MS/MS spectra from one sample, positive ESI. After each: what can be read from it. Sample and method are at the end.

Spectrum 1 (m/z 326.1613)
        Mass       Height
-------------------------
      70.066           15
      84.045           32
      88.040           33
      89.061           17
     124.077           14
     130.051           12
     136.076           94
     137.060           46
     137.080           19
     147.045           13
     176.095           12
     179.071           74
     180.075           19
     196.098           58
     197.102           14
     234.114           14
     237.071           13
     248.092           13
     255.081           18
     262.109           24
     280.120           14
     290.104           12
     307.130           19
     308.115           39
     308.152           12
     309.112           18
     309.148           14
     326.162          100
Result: Likely formula C16H23NO6 ([M+H]+, ion C16H24NO6+). Likely class: Carboxylic acids and derivatives. Confidence 0.86. tR 3.4 min.
Assigned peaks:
  m/z 70.066 C4H8N+
  m/z 84.045 C4H6NO+
  m/z 88.040 C3H6NO2+
  m/z 89.061 C4H9O2+
  m/z 124.077 C7H10NO+
  m/z 130.051 C5H8NO3+
  m/z 136.076 C8H10NO+
  m/z 137.060 C8H9O2+
  m/z 147.045 C9H7O2+
  m/z 179.071 C10H11O3+
  m/z 196.098 C10H14NO3+
  m/z 234.114 C13H16NO3+ loss of C3H8O3
  m/z 262.109 C14H16NO4+ loss of C2H8O2
  m/z 280.120 C14H18NO5+ loss of C2H6O
  m/z 308.152 C16H22NO5+ loss of H2O
  m/z 326.162 C16H24NO6+ (precursor)

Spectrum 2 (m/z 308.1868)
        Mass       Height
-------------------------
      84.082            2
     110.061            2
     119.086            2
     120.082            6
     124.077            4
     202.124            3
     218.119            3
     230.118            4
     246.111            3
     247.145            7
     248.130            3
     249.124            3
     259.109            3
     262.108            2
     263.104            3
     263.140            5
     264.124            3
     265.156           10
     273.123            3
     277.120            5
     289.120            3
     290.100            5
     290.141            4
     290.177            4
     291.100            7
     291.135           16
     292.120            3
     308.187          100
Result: Tentative composition C17H26NO4+. This ion alone may not settle the call. tR 3.4 min.

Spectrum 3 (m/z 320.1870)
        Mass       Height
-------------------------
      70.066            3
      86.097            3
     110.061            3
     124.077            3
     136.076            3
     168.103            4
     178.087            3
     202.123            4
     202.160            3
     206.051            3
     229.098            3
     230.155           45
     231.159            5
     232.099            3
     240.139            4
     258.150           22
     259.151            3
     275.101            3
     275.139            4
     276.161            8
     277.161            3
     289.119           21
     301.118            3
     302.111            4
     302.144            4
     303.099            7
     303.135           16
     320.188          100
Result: Tentative composition C18H26NO4+. Confidence 0.75. tR 3.4 min.
Assigned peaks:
  m/z 70.066 C4H8N+
  m/z 86.097 C5H12N+
  m/z 110.061 C6H8NO+
  m/z 124.077 C7H10NO+
  m/z 136.076 C8H10NO+
  m/z 168.103 C9H14NO2+
  m/z 178.087 C10H12NO2+
  m/z 202.123 C13H16NO+
  m/z 202.160 C14H20N+
  m/z 230.155 C15H20NO+ loss of C3H6O3
  m/z 232.099 C13H14NO3+ loss of C5H12O
  m/z 240.139 C16H18NO+ loss of C2H8O3
  m/z 258.150 C16H20NO2+ loss of C2H6O2
  m/z 276.161 C16H22NO3+ loss of C2H4O
  m/z 320.188 C18H26NO4+ (precursor)

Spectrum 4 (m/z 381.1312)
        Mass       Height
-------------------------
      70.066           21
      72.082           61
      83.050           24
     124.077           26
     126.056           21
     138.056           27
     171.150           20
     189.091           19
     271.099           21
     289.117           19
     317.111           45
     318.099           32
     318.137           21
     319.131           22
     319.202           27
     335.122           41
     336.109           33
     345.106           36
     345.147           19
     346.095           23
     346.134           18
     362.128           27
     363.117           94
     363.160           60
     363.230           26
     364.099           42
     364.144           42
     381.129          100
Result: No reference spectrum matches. No confident formula. Mass differences fit H2O + NH3 to 346.095, CH3NO to 336.109. Low-mass fragments fit 171.150 C9H19N2O+, 124.077 C7H10NO+, 83.050 C5H7O+, 72.082 C4H10N+, 70.066 C4H8N+. Commonly read as 70.066 (proline immonium), though other structures fit. tR 3.3 min.

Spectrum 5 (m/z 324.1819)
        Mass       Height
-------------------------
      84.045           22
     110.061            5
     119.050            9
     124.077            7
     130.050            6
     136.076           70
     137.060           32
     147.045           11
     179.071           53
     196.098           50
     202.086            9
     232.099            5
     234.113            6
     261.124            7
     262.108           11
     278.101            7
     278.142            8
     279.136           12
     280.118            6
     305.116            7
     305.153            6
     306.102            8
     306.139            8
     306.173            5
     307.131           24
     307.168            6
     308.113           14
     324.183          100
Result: Likely formula C17H25NO5 ([M+H]+, ion C17H26NO5+). Likely class: Carboxylic acids and derivatives. Confidence 0.86. tR 3.4 min.
Assigned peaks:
  m/z 84.045 C4H6NO+
  m/z 110.061 C6H8NO+
  m/z 119.050 C8H7O+
  m/z 124.077 C7H10NO+
  m/z 130.050 C5H8NO3+
  m/z 136.076 C8H10NO+
  m/z 137.060 C8H9O2+
  m/z 147.045 C9H7O2+
  m/z 179.071 C10H11O3+
  m/z 196.098 C10H14NO3+
  m/z 234.113 C13H16NO3+ loss of C4H10O2
  m/z 306.173 C17H24NO4+ loss of H2O
  m/z 324.183 C17H26NO5+ (precursor)

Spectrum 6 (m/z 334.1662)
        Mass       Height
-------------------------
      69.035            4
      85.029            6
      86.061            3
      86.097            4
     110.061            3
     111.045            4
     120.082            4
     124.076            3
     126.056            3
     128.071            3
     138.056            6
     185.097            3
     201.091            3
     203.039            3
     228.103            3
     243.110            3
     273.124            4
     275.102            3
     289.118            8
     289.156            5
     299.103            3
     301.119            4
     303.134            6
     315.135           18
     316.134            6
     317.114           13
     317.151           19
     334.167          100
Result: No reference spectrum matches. No confident formula. Low-mass fragments fit 126.056 C6H8NO2+, 120.082 C8H10N+, 111.045 C6H7O2+, 110.061 C6H8NO+, 86.097 C5H12N+, 86.061 C4H8NO+, 85.029 C4H5O2+, 69.035 C4H5O+. Commonly read as 120.082 (phenylalanine immonium), 86.097 (leucine or isoleucine immonium), though other structures fit. tR 3.4 min.

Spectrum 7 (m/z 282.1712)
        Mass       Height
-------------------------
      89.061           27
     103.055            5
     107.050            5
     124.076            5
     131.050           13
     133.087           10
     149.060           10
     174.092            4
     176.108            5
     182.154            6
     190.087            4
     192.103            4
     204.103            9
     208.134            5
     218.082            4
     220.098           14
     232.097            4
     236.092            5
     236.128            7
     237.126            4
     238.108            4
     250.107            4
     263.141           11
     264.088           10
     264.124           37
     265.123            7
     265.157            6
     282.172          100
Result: Likely formula C15H23NO4 ([M+H]+, ion C15H24NO4+). Confidence 0.77. tR 3.5 min.
Assigned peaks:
  m/z 103.055 C8H7+
  m/z 107.050 C7H7O+
  m/z 124.076 C7H10NO+
  m/z 131.050 C9H7O+
  m/z 149.060 C9H9O2+
  m/z 176.108 C11H14NO+
  m/z 182.154 C11H20NO+
  m/z 192.103 C11H14NO2+ loss of C4H10O2
  m/z 204.103 C12H14NO2+ loss of C3H10O2
  m/z 208.134 C12H18NO2+ loss of C3H6O2
  m/z 220.098 C12H14NO3+ loss of C3H10O
  m/z 238.108 C12H16NO4+ loss of C3H8
  m/z 282.172 C15H24NO4+ (precursor)

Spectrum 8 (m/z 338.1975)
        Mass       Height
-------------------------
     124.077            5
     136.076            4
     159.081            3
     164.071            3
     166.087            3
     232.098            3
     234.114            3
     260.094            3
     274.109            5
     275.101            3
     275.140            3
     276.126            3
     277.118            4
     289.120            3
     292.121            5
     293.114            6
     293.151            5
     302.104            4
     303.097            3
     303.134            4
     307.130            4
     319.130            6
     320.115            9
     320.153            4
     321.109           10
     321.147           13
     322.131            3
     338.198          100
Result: Tentative composition C18H28NO5+. This ion alone may not settle the call. tR 3.4 min.

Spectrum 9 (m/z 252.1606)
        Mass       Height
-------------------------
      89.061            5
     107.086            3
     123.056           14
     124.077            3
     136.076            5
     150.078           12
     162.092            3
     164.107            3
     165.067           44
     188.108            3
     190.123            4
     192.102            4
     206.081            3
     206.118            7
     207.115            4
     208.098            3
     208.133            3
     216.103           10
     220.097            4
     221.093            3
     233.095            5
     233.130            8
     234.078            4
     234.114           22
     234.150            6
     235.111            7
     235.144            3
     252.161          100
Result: Tentative composition C14H22NO3+. tR 3.4 min.

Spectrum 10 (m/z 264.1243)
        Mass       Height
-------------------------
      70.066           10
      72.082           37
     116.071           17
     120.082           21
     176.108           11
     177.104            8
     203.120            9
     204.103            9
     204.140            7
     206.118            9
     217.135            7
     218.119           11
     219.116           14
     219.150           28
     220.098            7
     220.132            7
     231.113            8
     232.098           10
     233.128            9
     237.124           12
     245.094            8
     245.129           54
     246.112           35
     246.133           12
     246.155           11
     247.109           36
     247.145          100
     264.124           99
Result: Likely formula C14H17NO4 ([M+H]+, ion C14H18NO4+). tR 3.5 min.

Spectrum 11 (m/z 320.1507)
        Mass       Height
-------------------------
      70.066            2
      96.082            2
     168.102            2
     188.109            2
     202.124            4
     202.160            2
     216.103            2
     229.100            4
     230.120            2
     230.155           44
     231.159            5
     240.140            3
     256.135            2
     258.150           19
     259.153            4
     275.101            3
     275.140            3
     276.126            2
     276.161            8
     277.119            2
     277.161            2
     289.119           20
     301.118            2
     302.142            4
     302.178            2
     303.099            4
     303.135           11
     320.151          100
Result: Likely formula C17H21NO5 ([M+H]+, ion C17H22NO5+). A better scan would help confirm this. Confidence 0.75. tR 3.4 min.
Assigned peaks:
  m/z 70.066 C4H8N+
  m/z 96.082 C6H10N+
  m/z 168.102 C9H14NO2+
  m/z 188.109 C12H14NO+
  m/z 202.124 C13H16NO+
  m/z 202.160 C14H20N+
  m/z 216.103 C13H14NO2+
  m/z 230.120 C14H16NO2+ loss of C3H6O3
  m/z 230.155 C15H20NO+ loss of C2H2O4
  m/z 240.140 C16H18NO+ loss of CH4O4
  m/z 256.135 C16H18NO2+ loss of CH2O2 + H2O
  m/z 258.150 C16H20NO2+ loss of CH2O3
  m/z 276.126 C15H18NO4+ loss of C2H4O
  m/z 276.161 C16H22NO3+ loss of CO2
  m/z 320.151 C17H22NO5+ (precursor)

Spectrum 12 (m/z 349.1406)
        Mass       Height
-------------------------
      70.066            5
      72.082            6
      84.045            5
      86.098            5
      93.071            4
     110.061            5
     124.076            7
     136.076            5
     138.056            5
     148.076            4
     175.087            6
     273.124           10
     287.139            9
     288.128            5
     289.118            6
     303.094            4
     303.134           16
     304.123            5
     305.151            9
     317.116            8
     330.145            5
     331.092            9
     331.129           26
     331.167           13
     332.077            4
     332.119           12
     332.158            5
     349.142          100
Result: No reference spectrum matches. No confident formula. Mass differences fit H2O to 331.129, CH4O to 317.116, CO2 to 305.151. Low-mass fragments fit 138.056 C7H8NO2+, 124.076 C7H10NO+, 110.061 C6H8NO+, 93.071 C7H9+, 86.098 C5H12N+, 84.045 C4H6NO+, 72.082 C4H10N+, 70.066 C4H8N+. Commonly read as 86.098 (leucine or isoleucine immonium), 84.045 (glutamate or glutamine fragment), 70.066 (proline immonium), though other structures fit. tR 3.3 min.

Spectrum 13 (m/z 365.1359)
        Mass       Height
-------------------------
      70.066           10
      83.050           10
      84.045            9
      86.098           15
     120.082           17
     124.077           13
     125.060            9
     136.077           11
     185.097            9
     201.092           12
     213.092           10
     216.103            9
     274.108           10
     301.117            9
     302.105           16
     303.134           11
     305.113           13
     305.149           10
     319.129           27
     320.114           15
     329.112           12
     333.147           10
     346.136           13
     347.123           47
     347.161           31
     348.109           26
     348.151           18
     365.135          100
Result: Tentative composition C17H21N2O7+. A better scan would help confirm this. Confidence 0.80. tR 3.5 min.
Assigned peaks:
  m/z 70.066 C4H8N+
  m/z 83.050 C5H7O+
  m/z 84.045 C4H6NO+
  m/z 86.098 C5H12N+
  m/z 120.082 C8H10N+
  m/z 124.077 C7H10NO+
  m/z 125.060 C7H9O2+
  m/z 136.077 C8H10NO+
  m/z 185.097 C13H13O+
  m/z 201.092 C13H13O2+
  m/z 213.092 C14H13O2+
  m/z 216.103 C13H14NO2+
  m/z 274.108 C15H16NO4+ loss of C2H5NO3
  m/z 301.117 C13H19NO7+•
  m/z 302.105 C16H16NO5+ loss of CH5NO2
  m/z 303.134 C16H19N2O4+ loss of CH2O3
  m/z 319.129 C16H19N2O5+ loss of CH2O2
  m/z 320.114 C16H18NO6+ loss of CH3NO
  m/z 348.109 C17H18NO7+ loss of NH3
  m/z 365.135 C17H21N2O7+ (precursor)

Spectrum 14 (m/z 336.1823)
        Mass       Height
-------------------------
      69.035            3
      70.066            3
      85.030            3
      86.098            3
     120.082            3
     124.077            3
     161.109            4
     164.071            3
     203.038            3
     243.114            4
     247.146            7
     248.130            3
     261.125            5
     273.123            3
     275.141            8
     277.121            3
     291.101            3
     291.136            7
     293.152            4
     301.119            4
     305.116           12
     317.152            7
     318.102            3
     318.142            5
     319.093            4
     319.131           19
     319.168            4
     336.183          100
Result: Reads as metal adduct ion. Confidence 0.58. tR 3.4 min.

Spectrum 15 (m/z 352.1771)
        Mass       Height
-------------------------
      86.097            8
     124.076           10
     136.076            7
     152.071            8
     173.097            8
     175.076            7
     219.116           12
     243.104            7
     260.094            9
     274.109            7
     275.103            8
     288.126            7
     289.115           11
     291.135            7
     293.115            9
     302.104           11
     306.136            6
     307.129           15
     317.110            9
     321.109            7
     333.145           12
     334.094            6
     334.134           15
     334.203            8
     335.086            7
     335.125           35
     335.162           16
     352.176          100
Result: Tentative composition C18H26NO6+. The call may need more than this one scan. tR 3.5 min.

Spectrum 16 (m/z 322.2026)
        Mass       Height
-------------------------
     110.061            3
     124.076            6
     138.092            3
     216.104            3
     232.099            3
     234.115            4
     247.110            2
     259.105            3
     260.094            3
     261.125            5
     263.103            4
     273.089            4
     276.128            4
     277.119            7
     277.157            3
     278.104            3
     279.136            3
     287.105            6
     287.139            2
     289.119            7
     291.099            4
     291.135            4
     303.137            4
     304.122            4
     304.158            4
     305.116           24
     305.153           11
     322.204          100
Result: Tentative composition C18H28NO4+. tR 3.4 min.

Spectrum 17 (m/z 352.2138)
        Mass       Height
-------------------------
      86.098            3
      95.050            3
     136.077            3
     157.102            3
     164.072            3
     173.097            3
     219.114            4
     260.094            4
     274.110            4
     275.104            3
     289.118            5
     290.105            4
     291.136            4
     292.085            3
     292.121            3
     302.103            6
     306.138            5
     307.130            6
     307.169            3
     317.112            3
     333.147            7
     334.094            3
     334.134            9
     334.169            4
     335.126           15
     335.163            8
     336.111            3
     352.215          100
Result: Tentative composition C19H30NO5+. This ion alone may not settle the call. tR 3.5 min.

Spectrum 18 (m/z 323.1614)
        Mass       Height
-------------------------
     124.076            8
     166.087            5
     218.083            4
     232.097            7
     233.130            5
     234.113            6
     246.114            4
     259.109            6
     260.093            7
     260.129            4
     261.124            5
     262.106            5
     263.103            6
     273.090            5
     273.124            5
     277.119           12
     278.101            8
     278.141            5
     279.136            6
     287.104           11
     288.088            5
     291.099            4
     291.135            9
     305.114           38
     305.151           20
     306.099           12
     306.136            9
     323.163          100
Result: Tentative composition C16H23N2O5+. A better scan would help confirm this. Confidence 0.80. tR 3.4 min.
Assigned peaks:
  m/z 124.076 C7H10NO+
  m/z 166.087 C9H12NO2+
  m/z 218.083 C12H12NO3+
  m/z 232.097 C13H14NO3+ loss of C3H9NO2
  m/z 233.130 C13H17N2O2+ loss of C3H6O3
  m/z 234.113 C13H16NO3+ loss of C3H7NO2
  m/z 246.114 C14H16NO3+ loss of C2H7NO2
  m/z 259.109 C14H15N2O3+ loss of C2H8O2
  m/z 260.093 C14H14NO4+ loss of C2H9NO
  m/z 260.129 C15H18NO3+ loss of CH5NO2
  m/z 261.124 C14H17N2O3+ loss of C2H6O2
  m/z 263.103 C13H15N2O4+ loss of C3H8O
  m/z 273.124 C15H17N2O3+ loss of CH6O2
  m/z 277.119 C14H17N2O4+ loss of C2H6O
  m/z 278.141 C15H20NO4+ loss of CH3NO
  m/z 279.136 C14H19N2O4+ loss of C2H4O
  m/z 291.135 C15H19N2O4+ loss of CH4O
  m/z 305.151 C16H21N2O4+ loss of H2O
  m/z 306.136 C16H20NO5+ loss of NH3
  m/z 323.163 C16H23N2O5+ (precursor)

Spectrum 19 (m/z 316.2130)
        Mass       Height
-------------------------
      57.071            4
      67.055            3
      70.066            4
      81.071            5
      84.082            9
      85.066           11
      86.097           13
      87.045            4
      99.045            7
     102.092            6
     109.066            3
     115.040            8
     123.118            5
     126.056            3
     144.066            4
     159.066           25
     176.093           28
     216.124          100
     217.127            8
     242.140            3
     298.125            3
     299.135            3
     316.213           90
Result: [M+H]+ of C16H29NO5; best candidate, uncertain: COC(=O)CCC(=O)OCCN1C(C)(C)CC(O)CC1(C)C. Confidence 0.62. tR 3.4 min.
Assigned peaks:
  m/z 81.071 C6H9+
  m/z 84.082 C5H10N+
  m/z 85.066 C5H9O+
  m/z 86.097 C5H12N+
  m/z 99.045 C5H7O2+
  m/z 102.092 C5H12NO+
  m/z 115.040 C5H7O3+
  m/z 123.118 C9H15+
  m/z 144.066 C6H10NO3+
  m/z 159.066 C7H11O4+
  m/z 176.093 C7H14NO4+
  m/z 216.124 C10H18NO4+
  m/z 316.213 C16H30NO5+ (precursor)
Ranked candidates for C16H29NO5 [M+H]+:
  COC(=O)CCC(=O)OCCN1C(C)(C)CC(O)CC1(C)C 62%
  C=C(CC(=O)OC)OOCCN1C(C)(C)CC(O)CC1(C)C 6%
  COC(=O)CCC(=O)OCCN1C(C)(C)CCC(O)C1(C)C 3%
  something else 29%

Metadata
Listed for the study as a whole: Synechococcus, environmental samples
MS platform: Q Exactive
Sample metadata: method: Pos mode, MS2
Dataset: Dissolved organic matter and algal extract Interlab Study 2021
Keywords: Marine water, Phytoplankton
Repository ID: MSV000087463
